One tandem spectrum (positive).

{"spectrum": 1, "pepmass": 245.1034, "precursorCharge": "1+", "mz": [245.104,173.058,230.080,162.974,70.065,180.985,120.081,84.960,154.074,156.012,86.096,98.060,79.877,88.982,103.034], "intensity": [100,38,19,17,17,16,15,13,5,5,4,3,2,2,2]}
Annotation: Ion C12H13N4O2+, likely [M+H]+ of C12H12N4O2; structure open. This scan alone may not settle the call. (p = 0.77). Eluted at 397 s.

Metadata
Acquired on: Q Exactive
Preparation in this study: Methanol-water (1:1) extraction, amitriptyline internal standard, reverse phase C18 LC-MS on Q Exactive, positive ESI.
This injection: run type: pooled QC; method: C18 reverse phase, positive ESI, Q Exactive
Data set: Bacteroides thetaiotaomicron
